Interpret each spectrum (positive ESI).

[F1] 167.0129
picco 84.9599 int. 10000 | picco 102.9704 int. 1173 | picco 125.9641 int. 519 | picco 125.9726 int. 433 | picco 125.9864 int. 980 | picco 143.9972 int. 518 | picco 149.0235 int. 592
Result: Reads as inorganic or metal-containing ion. Eluted at 10.9 min.

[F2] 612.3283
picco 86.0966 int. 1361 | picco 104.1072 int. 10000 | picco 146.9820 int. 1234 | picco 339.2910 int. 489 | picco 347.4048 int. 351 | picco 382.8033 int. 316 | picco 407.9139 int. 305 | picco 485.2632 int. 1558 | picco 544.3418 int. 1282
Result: Tentative formulas, best first: C29H52NNaO9P+ 0.31. Eluted at 11.1 min.

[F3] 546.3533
picco 57.0340 int. 337 | picco 57.0704 int. 1082 "C4H9+" | picco 71.0859 int. 908 "C5H11+" | picco 81.0702 int. 346 | picco 83.0858 int. 532 "C6H11+" | picco 85.1014 int. 797 "C6H13+" | picco 86.0966 int. 3474 "C5H12N+" | picco 95.0858 int. 728 "C7H11+" | picco 97.1015 int. 368 | picco 104.1071 int. 356 | picco 109.1014 int. 351 | picco 146.9819 int. 10000 "C2H5NaO4P+" | picco 341.3056 int. 3079 "C21H41O3+" | picco 487.2802 int. 2466 "C23H45NaO7P+ loss of C3H9N" | picco 546.3527 int. 1100 "C26H54NNaO7P+ (precursor)"
Result: Likely formula C26H54NO7P ([M+Na]+, ion C26H54NNaO7P+). Likely class: Glycerophospholipids. Eluted at 11.3 min.

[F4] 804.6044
picco 57.0704 int. 1837 "C4H9+" | picco 71.0859 int. 2844 "C5H11+" | picco 73.0651 int. 1316 "C4H9O+" | picco 79.0079 int. 662 | picco 85.1015 int. 2390 "C6H13+" | picco 87.0444 int. 1418 "C4H7O2+" | picco 89.0599 int. 10000 "C4H9O2+" | picco 117.0910 int. 1364 "C6H13O2+" | picco 121.8782 int. 575 | picco 133.0861 int. 4709 "C6H13O3+" | picco 144.9994 int. 580 | picco 177.1134 int. 1377 "C8H17O4+" | picco 195.8594 int. 602 | picco 256.1947 int. 644 | picco 382.4393 int. 785 | picco 629.4848 int. 685
Result: Tentatively CCCCCCCCCCCCCCOCCOCCOCCOCCOCCOCCOCCOCCOCCOCCOCCOCCOCCO or a related isomer (C40H82O14, [M+NH4]+). Likely class: Organooxygen compounds. Eluted at 11.4 min.
Structure candidates for C40H82O14 [M+NH4]+, most likely first: 50% CCCCCCCCCCCCCCOCCOCCOCCOCCOCCOCCOCCOCCOCCOCCOCCOCCOCCO; 50% not listed

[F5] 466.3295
picco 57.0704 int. 1206 "C4H9+" | picco 58.0656 int. 475 "C3H8N+" | picco 62.0338 int. 454 | picco 71.0859 int. 1356 "C5H11+" | picco 85.1018 int. 732 "C6H13+" | picco 89.0598 int. 2795 | picco 133.0859 int. 2815 | picco 149.0236 int. 776 "C8H5O3+" | picco 155.0108 int. 891 "C3H8O5P+" | picco 159.9579 int. 590 | picco 202.8393 int. 556 | picco 239.1504 int. 1475 | picco 266.3023 int. 760 | picco 294.3160 int. 10000 "C20H40N+" | picco 312.3268 int. 6548 "C20H42NO+" | picco 421.3541 int. 1716 | picco 448.3196 int. 1921 "C23H47NO5P+ loss of H2O" | picco 466.3303 int. 2269 "C23H49NO6P+ (precursor)"
Result: Likely formula C23H48NO6P ([M+H]+, ion C23H49NO6P+). Likely class: Glycerophospholipids. Eluted at 11.5 min.
Structure candidates for C23H48NO6P [M+H]+, most likely first: 4% CCCCCCCCC=CCCCCCCCCC(CN)OP(=O)(O)OCC(O)CO; 4% CCCCCCCCC=CCCCCCCCCNCCOP(=O)(O)OCC(O)CO (in silico); 92% not listed

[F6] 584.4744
picco 57.0704 int. 1959 "C4H9+" | picco 71.0859 int. 2354 "C5H11+" | picco 85.1014 int. 2158 "C6H13+" | picco 87.0443 int. 652 "C4H7O2+" | picco 89.0599 int. 10000 "C4H9O2+" | picco 97.1015 int. 844 "C7H13+" | picco 112.8922 int. 574 | picco 117.0914 int. 1036 "C6H13O2+" | picco 133.0858 int. 5293 "C6H13O3+" | picco 177.1129 int. 2111 "C8H17O4+" | picco 180.7939 int. 590 | picco 186.8395 int. 596 | picco 210.7519 int. 681 | picco 250.1929 int. 654 | picco 257.2478 int. 670 "C16H33O2+" | picco 584.4691 int. 1033 "C30H66NO9+ (precursor)"
Result: Tentatively CCCCCCCCCCCCCCOCCOCCOCCOCCOCCOCCOCCOCCO or a related isomer (C30H62O9, [M+NH4]+). Eluted at 11.5 min.
Structure candidates for C30H62O9 [M+NH4]+, most likely first: 60% CCCCCCCCCCCCCCOCCOCCOCCOCCOCCOCCOCCOCCO; 40% not listed

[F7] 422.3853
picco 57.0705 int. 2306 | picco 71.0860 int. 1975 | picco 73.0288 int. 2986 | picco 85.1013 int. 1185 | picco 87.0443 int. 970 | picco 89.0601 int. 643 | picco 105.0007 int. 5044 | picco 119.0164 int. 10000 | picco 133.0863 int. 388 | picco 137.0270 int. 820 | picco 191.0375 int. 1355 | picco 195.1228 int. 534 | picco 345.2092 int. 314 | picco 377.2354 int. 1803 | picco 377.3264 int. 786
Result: Composition C23H52NO5+; not identified further. This scan alone may not settle the call. Much of the strong signal is not assigned to this ion. Eluted at 11.5 min.

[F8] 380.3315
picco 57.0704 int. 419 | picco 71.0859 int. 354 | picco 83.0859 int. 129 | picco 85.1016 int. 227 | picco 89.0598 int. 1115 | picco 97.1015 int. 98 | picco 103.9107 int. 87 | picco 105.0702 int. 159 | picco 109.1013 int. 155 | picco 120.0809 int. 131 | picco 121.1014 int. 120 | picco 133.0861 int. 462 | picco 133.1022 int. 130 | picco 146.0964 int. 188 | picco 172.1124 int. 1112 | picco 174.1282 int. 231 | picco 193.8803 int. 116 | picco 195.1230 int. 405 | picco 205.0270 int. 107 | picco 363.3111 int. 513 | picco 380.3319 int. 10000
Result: No confident match or formula. Eluted at 11.5 min.

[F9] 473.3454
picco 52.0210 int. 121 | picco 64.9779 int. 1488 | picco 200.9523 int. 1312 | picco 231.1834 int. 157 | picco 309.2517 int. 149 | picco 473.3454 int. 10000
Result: Composition C24H50NaO7+; not identified further. Another ion of the same compound would help confirm this. Eluted at 11.5 min.

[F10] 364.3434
picco 57.0705 int. 2330 "C4H9+" | picco 71.0860 int. 1547 "C5H11+" | picco 74.0971 int. 490 | picco 78.0348 int. 301 | picco 85.1013 int. 1243 "C6H13+" | picco 89.0599 int. 10000 | picco 90.0630 int. 610 | picco 90.9769 int. 825 | picco 107.0709 int. 563 "C4H11O3+" | picco 119.0590 int. 363 | picco 133.0861 int. 2976 | picco 134.0900 int. 571 | picco 151.0967 int. 5811 "C6H15O4+" | picco 158.9653 int. 316 | picco 195.1225 int. 360 | picco 196.1271 int. 368 | picco 205.9095 int. 350 | picco 319.2851 int. 4016 "C18H39O4+ loss of C2H7N" | picco 364.3432 int. 1122 "C20H46NO4+ (precursor)"
Result: Tentatively 2-[2-(2-tetradecoxyethoxy)ethoxy]ethanol, CCCCCCCCCCCCCCOCCOCCOCCO or a related isomer (C20H42O4, [M+NH4]+). Likely class: Organooxygen compounds. Eluted at 11.6 min.
Structure candidates for C20H42O4 [M+NH4]+, most likely first: 50% 2-[2-(2-tetradecoxyethoxy)ethoxy]ethanol, CCCCCCCCCCCCCCOCCOCCOCCO; 50% not listed

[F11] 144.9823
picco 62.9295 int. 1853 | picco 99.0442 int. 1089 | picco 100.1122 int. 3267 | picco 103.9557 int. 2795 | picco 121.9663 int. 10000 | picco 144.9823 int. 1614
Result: Reads as inorganic or metal-containing ion. This scan alone may not settle the call. Eluted at 11.8 min.

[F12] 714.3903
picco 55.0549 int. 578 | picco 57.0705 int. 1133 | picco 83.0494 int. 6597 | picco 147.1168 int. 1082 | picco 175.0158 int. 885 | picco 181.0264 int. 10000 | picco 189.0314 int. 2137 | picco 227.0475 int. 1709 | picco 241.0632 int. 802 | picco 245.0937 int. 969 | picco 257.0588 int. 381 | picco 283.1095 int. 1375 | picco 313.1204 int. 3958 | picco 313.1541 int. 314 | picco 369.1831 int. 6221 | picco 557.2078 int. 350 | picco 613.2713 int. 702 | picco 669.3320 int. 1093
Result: Losses from the precursor: C2H7N to 669.3320. Eluted at 11.8 min.

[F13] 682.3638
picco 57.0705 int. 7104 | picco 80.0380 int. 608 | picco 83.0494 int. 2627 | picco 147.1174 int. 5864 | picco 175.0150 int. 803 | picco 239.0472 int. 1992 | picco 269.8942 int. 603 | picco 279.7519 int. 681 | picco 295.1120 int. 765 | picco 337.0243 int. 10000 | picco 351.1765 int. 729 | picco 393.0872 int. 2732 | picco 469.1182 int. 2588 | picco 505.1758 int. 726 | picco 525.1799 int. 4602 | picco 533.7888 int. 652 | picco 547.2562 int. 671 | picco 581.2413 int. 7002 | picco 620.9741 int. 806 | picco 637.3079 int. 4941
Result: Unknown. Eluted at 11.9 min.

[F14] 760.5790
picco 57.0705 int. 2410 "C4H9+" | picco 69.0702 int. 674 "C5H9+" | picco 71.0860 int. 2114 "C5H11+" | picco 73.0652 int. 986 "C4H9O+" | picco 83.0858 int. 721 "C6H11+" | picco 85.1015 int. 1277 "C6H13+" | picco 87.0442 int. 1063 "C4H7O2+" | picco 89.0599 int. 10000 "C4H9O2+" | picco 90.9769 int. 671 | picco 117.0912 int. 1002 "C6H13O2+" | picco 133.0861 int. 4709 "C6H13O3+" | picco 150.0215 int. 394 | picco 177.1125 int. 1243 "C8H17O4+" | picco 210.9411 int. 415 | picco 423.8496 int. 515 | picco 693.1998 int. 512
Result: Tentatively CCCCCCCCCCCCCCOCCOCCOCCOCCOCCOCCOCCOCCOCCOCCOCCOCCO or a related isomer (C38H78O13, [M+NH4]+). Likely class: Organooxygen compounds. Eluted at 11.9 min.
Structure candidates for C38H78O13 [M+NH4]+, most likely first: 52% CCCCCCCCCCCCCCOCCOCCOCCOCCOCCOCCOCCOCCOCCOCCOCCOCCO; 48% not listed

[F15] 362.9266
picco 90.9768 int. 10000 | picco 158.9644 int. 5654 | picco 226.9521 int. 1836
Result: Reads as inorganic or metal-containing ion. Eluted at 12.0 min.

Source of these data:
Source: Mus musculus
Acquired on: Q Exactive
Preparation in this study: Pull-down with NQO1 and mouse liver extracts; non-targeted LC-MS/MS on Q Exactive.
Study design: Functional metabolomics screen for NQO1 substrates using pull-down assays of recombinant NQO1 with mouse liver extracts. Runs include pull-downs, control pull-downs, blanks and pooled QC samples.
This injection: material: liver extract
Project: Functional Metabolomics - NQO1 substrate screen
Keywords: Functional Metabolomics, NQO1, Non-targeted LC-MS/MS, Pull-down
MassIVE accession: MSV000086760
